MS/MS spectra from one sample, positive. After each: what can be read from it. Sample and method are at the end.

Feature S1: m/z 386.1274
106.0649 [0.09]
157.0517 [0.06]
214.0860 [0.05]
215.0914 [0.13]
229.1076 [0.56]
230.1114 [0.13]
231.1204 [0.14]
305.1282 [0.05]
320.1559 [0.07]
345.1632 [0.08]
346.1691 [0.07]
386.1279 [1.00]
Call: C18H20N5O3S+; most likely C18H19N5O3S as [M+H]+. No structure assigned. Observed at 325 s.
Peak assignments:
  386.1279 C18H20N5O3S+ precursor
  231.1204 C15H19S+
  229.1076 C12H13N4O+
  215.0914 C11H11N4O+
  214.0860 C13H12NO2+
  106.0649 C7H8N+
Chance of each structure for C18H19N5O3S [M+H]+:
  Nc1ccc(S(=O)(=O)Nc2nc3ccccc3nc2N2CCOCC2)cc1: 0.30
  none of these: 0.70

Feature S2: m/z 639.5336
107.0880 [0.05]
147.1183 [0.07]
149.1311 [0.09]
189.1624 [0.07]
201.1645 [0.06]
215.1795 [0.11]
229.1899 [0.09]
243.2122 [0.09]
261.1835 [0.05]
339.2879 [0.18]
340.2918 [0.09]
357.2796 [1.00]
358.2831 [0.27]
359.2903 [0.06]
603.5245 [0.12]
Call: Ion formula probably C42H71O4+. Class: Steroids and steroid derivatives. Observed at 671 s.
Peak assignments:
  357.2796 C24H37O2+
  339.2879 C21H39O3+
  261.1835 C17H25O2+
  215.1795 C16H23+
  201.1645 C15H21+
  189.1624 C14H21+

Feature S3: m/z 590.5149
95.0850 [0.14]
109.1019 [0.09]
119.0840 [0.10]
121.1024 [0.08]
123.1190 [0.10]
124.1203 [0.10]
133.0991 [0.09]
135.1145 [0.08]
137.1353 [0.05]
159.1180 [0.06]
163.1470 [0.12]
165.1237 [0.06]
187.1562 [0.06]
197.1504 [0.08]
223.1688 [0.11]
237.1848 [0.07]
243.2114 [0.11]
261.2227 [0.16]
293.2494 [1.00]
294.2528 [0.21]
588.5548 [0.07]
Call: Unknown. Observed at 748 s.

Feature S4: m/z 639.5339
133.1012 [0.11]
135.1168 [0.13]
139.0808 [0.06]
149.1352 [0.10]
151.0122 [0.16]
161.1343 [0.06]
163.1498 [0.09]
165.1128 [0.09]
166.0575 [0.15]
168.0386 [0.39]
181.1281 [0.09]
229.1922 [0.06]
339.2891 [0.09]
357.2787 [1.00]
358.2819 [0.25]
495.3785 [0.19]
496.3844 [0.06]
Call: Ion formula probably C42H71O4+. Observed at 629 s.
Peak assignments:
  357.2787 C24H37O2+
  339.2891 C21H39O3+
  165.1128 C7H17O4+
  135.1168 C10H15+
  133.1012 C10H13+

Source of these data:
MS platform: maXis
Study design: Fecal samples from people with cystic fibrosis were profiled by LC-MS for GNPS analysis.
Run type: standard
Dataset: CF Fecal study
